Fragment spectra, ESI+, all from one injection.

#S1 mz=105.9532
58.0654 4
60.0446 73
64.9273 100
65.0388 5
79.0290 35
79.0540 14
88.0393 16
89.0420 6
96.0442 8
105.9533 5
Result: No formula scored well. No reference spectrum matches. RT = 5.4 min

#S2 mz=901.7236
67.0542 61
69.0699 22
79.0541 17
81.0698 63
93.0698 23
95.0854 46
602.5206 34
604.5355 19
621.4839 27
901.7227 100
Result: Ion formula probably C57H98NaO6+. RT = 5.4 min.
Annotated peaks: 901.7227 precursor | 621.4839 C39H66NaO4+ | 95.0854 C7H11+ | 93.0698 C7H9+ | 81.0698 C6H9+ | 79.0541 C6H7+ | 69.0699 C5H9+ | 67.0542 C5H7+

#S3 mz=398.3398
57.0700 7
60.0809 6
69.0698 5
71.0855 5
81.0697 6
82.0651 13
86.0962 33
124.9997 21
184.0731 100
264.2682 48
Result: Small ions: 86.0962 C5H12N+, 82.0651 C5H8N+, 81.0697 C6H9+, 71.0855 C5H11+, 69.0698 C5H9+, 60.0809 C3H10N+, 57.0700 C4H9+. No formula scored well. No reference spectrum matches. RT = 5.5 min

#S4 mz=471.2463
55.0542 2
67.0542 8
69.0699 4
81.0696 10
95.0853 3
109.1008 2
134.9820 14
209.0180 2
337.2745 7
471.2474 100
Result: [M+Na]+ of C22H41O7P; a weak lead is CCCCCC=CCC=CCCCCCCCC(=O)OCC(O)COP(=O)(O)OC or something close to it. Confidence 0.54. RT = 5.5 min.
Possible structures for C22H41O7P [M+Na]+ (probability): CCCCCC=CCC=CCCCCCCCC(=O)OCC(O)COP(=O)(O)OC, p=0.54 | CCCCCC=CCC=CCCCCCCCC(=O)OC(CO)COP(=O)(O)OC (in silico), p=0.04 | none of these, p=0.42
Annotated peaks: 471.2474 precursor | 209.0180 C4H11NaO6P+ | 134.9820 CH5NaO4P+ | 109.1008 C8H13+ | 95.0853 C7H11+ | 81.0696 C6H9+ | 69.0699 C5H9+ | 67.0542 C5H7+ | 55.0542 C4H7+

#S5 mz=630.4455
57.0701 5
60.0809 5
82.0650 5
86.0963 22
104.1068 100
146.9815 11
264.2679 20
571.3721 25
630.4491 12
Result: Likely the lipid LPC 24:0 (C32H66NO7P, [M+Na]+). Confidence 0.78. RT = 5.6 min.
Annotated peaks: 630.4491 precursor | 571.3721 C29H57NaO7P+ | 264.2679 C18H34N+ | 146.9815 C2H5NaO4P+ | 104.1068 C5H14NO+ | 86.0963 C5H12N+ | 82.0650 C5H8N+ | 60.0809 C3H10N+ | 57.0701 C4H9+

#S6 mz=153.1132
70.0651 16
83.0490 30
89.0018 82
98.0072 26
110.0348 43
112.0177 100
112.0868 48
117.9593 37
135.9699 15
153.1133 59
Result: Ion formula probably C7H13N4+. RT = 5.6 min

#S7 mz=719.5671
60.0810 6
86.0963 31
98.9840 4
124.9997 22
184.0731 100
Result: C39H80N2O7P+; most likely C39H79N2O7P as [M+H]+. No structure assigned. Confidence 0.87. RT = 5.7 min.
Annotated peaks: 184.0731 C5H15NO4P+ | 124.9997 C2H6O4P+ | 98.9840 H4O4P+ | 86.0963 C5H12N+ | 60.0810 C3H10N+

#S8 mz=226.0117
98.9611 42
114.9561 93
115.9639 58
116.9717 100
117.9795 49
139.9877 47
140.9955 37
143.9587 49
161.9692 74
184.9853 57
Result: Likely inorganic or metal-containing ion. Confidence 0.80. RT = 5.7 min

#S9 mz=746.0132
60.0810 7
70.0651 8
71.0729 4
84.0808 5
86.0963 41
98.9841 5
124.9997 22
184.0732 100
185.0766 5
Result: Small ions: 86.0963 C5H12N+, 84.0808 C5H10N+, 70.0651 C4H8N+, 60.0810 C3H10N+. No formula scored well. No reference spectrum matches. RT = 5.7 min

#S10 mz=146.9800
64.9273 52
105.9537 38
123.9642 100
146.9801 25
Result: Likely inorganic or metal-containing ion. Confidence 0.80. RT = 5.7 min

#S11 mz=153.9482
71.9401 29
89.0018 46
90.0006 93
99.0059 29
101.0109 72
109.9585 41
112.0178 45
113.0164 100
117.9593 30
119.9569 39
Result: Losses from the precursor: CO2 to 109.9585. No formula scored well. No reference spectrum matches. RT = 5.7 min

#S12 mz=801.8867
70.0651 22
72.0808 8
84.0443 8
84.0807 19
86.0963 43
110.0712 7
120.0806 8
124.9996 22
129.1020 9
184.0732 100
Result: Small ions: 129.1020 C6H13N2O+, 120.0806 C8H10N+, 110.0712 C5H8N3+, 86.0963 C5H12N+, 84.0807 C5H10N+, 84.0443 C4H6NO+, 72.0808 C4H10N+, 70.0651 C4H8N+. Often a marker: 84.0807 (lysine or pipecolate immonium), 70.0651 (proline immonium); isomers are possible. No formula scored well. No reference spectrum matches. RT = 5.8 min

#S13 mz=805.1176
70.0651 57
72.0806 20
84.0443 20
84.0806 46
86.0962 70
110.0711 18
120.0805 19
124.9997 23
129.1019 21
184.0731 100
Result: Small ions: 129.1019 C6H13N2O+, 120.0805 C8H10N+, 110.0711 C5H8N3+, 86.0962 C5H12N+, 84.0806 C5H10N+, 84.0443 C4H6NO+, 72.0806 C4H10N+, 70.0651 C4H8N+. Often a marker: 120.0805 (phenylalanine immonium), 110.0711 (histidine immonium), 84.0806 (lysine or pipecolate immonium); isomers are possible. No formula scored well. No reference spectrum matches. RT = 5.9 min

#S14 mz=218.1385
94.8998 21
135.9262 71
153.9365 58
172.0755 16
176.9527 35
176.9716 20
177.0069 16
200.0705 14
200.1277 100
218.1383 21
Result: Ion formula probably C10H20NO4+. Some main peaks are unassigned, so the spectrum may be mixed. RT = 5.9 min

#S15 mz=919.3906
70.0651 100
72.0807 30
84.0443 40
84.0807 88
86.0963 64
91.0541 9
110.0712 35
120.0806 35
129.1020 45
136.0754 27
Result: Small ions: 136.0754 C8H10NO+, 129.1020 C6H13N2O+, 120.0806 C8H10N+, 110.0712 C5H8N3+, 91.0541 C7H7+, 86.0963 C5H12N+, 84.0807 C5H10N+, 84.0443 C4H6NO+, 72.0807 C4H10N+, 70.0651 C4H8N+. Often a marker: 136.0754 (tyrosine immonium), 120.0806 (phenylalanine immonium), 110.0712 (histidine immonium); isomers are possible. No formula scored well. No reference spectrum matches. RT = 5.9 min

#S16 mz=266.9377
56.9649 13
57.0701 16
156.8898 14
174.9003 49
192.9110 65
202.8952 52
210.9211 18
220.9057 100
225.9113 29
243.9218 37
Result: Likely inorganic or metal-containing ion. Confidence 0.80. RT = 5.9 min

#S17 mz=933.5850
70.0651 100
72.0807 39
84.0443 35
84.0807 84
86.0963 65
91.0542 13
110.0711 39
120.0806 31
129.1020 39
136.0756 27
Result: Small ions: 136.0756 C8H10NO+, 129.1020 C6H13N2O+, 120.0806 C8H10N+, 110.0711 C5H8N3+, 91.0542 C7H7+, 86.0963 C5H12N+, 84.0807 C5H10N+, 84.0443 C4H6NO+, 72.0807 C4H10N+, 70.0651 C4H8N+. Often a marker: 136.0756 (tyrosine immonium), 120.0806 (phenylalanine immonium), 110.0711 (histidine immonium); isomers are possible. No formula scored well. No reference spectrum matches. RT = 5.9 min

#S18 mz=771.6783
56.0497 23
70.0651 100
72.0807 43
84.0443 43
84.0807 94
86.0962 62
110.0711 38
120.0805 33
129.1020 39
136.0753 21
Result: Small ions: 136.0753 C8H10NO+, 129.1020 C6H13N2O+, 120.0805 C8H10N+, 110.0711 C5H8N3+, 86.0962 C5H12N+, 84.0807 C5H10N+, 84.0443 C4H6NO+, 72.0807 C4H10N+, 70.0651 C4H8N+, 56.0497 C3H6N+. Often a marker: 136.0753 (tyrosine immonium), 120.0805 (phenylalanine immonium), 110.0711 (histidine immonium); isomers are possible. No formula scored well. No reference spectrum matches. RT = 5.9 min

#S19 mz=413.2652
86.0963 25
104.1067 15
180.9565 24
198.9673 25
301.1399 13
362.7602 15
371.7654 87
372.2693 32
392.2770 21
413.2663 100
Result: Small ions: 104.1067 C5H14NO+, 86.0963 C5H12N+. Often a marker: 104.1067 (choline); isomers are possible. No formula scored well. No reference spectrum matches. RT = 5.9 min

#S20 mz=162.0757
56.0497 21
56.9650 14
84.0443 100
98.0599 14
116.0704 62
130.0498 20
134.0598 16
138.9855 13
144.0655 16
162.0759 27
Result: [M+H]+ of C6H11NO4; a weak lead is Glutamic acid gamma methyl ester, COC(=O)CCC(N)C(=O)O or something close to it. Confidence 0.58. RT = 5.9 min.
Possible structures for C6H11NO4 [M+H]+ (probability): Glutamic acid gamma methyl ester, COC(=O)CCC(N)C(=O)O, p=0.34 | Aminoadipate, NC(CCCC(=O)O)C(=O)O, p=0.04 | methyl glutamate, COC(=O)C(N)CCC(=O)O, p=0.03 | none of these, p=0.59
Annotated peaks: 162.0759 precursor | 144.0655 C6H10NO3+ | 130.0498 C5H8NO3+ | 116.0704 C5H10NO2+ | 98.0599 C5H8NO+ | 84.0443 C4H6NO+ | 56.0497 C3H6N+

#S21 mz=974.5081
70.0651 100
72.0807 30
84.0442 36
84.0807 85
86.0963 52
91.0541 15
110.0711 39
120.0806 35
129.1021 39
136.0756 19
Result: Small ions: 136.0756 C8H10NO+, 129.1021 C6H13N2O+, 120.0806 C8H10N+, 110.0711 C5H8N3+, 91.0541 C7H7+, 86.0963 C5H12N+, 84.0807 C5H10N+, 84.0442 C4H6NO+, 72.0807 C4H10N+, 70.0651 C4H8N+. Often a marker: 136.0756 (tyrosine immonium), 120.0806 (phenylalanine immonium), 110.0711 (histidine immonium); isomers are possible. No formula scored well. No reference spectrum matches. RT = 6.0 min

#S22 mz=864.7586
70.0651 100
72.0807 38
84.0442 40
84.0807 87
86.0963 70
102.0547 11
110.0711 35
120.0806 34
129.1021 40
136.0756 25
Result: Small ions: 136.0756 C8H10NO+, 129.1021 C6H13N2O+, 120.0806 C8H10N+, 110.0711 C5H8N3+, 102.0547 C4H8NO2+, 86.0963 C5H12N+, 84.0807 C5H10N+, 84.0442 C4H6NO+, 72.0807 C4H10N+, 70.0651 C4H8N+. Often a marker: 136.0756 (tyrosine immonium), 120.0806 (phenylalanine immonium), 110.0711 (histidine immonium); isomers are possible. No formula scored well. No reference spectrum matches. RT = 6.0 min

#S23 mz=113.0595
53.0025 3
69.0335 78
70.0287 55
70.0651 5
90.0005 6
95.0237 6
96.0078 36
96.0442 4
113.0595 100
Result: The ion is C6H9O2+. RT = 6.0 min

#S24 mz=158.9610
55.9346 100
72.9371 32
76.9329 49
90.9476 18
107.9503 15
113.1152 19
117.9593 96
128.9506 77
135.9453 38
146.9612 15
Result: Likely inorganic or metal-containing ion. Confidence 0.80. RT = 6.0 min

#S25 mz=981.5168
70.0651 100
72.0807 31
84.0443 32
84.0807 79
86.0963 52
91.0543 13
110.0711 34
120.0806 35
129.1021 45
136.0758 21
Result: Small ions: 136.0758 C8H10NO+, 129.1021 C6H13N2O+, 120.0806 C8H10N+, 110.0711 C5H8N3+, 91.0543 C7H7+, 86.0963 C5H12N+, 84.0807 C5H10N+, 84.0443 C4H6NO+, 72.0807 C4H10N+, 70.0651 C4H8N+. Often a marker: 136.0758 (tyrosine immonium), 120.0806 (phenylalanine immonium), 110.0711 (histidine immonium); isomers are possible. No formula scored well. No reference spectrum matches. RT = 6.0 min

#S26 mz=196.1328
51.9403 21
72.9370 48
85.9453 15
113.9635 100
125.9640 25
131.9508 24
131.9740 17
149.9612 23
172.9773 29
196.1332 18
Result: Ion formula probably C11H18NO2+. Another ion of the same compound would help confirm this. Some main peaks are unassigned, so the spectrum may be mixed. RT = 6.0 min

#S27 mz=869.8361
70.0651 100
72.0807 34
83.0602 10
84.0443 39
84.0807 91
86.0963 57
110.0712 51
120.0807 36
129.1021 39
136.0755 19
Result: Small ions: 136.0755 C8H10NO+, 129.1021 C6H13N2O+, 120.0807 C8H10N+, 110.0712 C5H8N3+, 86.0963 C5H12N+, 84.0807 C5H10N+, 84.0443 C4H6NO+, 83.0602 C4H7N2+, 72.0807 C4H10N+, 70.0651 C4H8N+. Often a marker: 136.0755 (tyrosine immonium), 120.0807 (phenylalanine immonium), 110.0712 (histidine immonium); isomers are possible. No formula scored well. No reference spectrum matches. RT = 6.0 min

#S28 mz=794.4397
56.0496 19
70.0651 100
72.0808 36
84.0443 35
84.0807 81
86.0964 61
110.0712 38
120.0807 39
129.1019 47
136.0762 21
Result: Small ions: 129.1019 C6H13N2O+, 120.0807 C8H10N+, 110.0712 C5H8N3+, 86.0964 C5H12N+, 84.0807 C5H10N+, 84.0443 C4H6NO+, 72.0808 C4H10N+, 70.0651 C4H8N+, 56.0496 C3H6N+. Often a marker: 120.0807 (phenylalanine immonium), 110.0712 (histidine immonium), 86.0964 (leucine or isoleucine immonium); isomers are possible. No formula scored well. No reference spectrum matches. RT = 6.0 min

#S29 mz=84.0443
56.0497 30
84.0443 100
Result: C4H6NO+; most likely C4H5NO as [M+H]+. No structure assigned. Confidence 0.80. RT = 6.1 min.
Annotated peaks: 84.0443 precursor | 56.0497 C3H6N+

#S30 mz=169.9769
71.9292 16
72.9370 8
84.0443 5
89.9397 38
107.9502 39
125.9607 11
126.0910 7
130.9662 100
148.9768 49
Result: Probably not a sample metabolite as such: iron adduct ion, FeC4H6N2O2+. Confidence 0.93. RT = 6.1 min

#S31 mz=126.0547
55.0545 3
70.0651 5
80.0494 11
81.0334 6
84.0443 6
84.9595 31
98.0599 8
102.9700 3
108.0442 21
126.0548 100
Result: C6H8NO2+; most likely C6H7NO2 as [M+H]+. No structure assigned. Confidence 0.93. RT = 6.2 min.
Possible structures for C6H7NO2 [M+H]+ (probability): 4-aminobenzene-1,3-diol, Nc1ccc(O)cc1O, p=0.06 | 4-Aminocatechol, Nc1ccc(O)c(O)c1, p=0.06 | 3-aminobenzene-1,2-diol, Nc1cccc(O)c1O, p=0.06 | 2-aminobenzene-1,3-diol, Nc1c(O)cccc1O, p=0.05 | aminohydroquinone, Nc1cc(O)ccc1O, p=0.04 | none of these, p=0.73
Annotated peaks: 126.0548 precursor | 108.0442 C6H6NO+ | 98.0599 C5H8NO+ | 84.0443 C4H6NO+ | 81.0334 C5H5O+ | 80.0494 C5H6N+ | 70.0651 C4H8N+ | 55.0545 C4H7+

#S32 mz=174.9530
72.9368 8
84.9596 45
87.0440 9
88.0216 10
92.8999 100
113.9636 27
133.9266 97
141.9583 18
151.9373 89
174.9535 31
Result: Likely inorganic or metal-containing ion. Confidence 0.80. RT = 6.2 min

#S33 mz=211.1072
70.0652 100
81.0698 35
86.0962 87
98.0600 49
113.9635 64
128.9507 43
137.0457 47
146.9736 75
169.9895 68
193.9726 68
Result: Ion formula probably C10H15N2O3+. RT = 6.2 min

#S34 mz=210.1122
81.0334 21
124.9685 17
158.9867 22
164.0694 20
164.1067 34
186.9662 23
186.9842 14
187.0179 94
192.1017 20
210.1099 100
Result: Losses from the precursor: H2O to 192.1017, CH2O2 to 164.1067. Small ions: 164.1067 C10H14NO+, 81.0334 C5H5O+. No formula scored well. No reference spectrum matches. RT = 6.3 min

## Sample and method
Species: Mus musculus
Mass spectrometer: Q Exactive
Material: stomach tissue
Health: uninfected
Stomach position: right
Time: 12 days
Method: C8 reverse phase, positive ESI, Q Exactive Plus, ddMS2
Title: Mice GIMap Stomach Positive
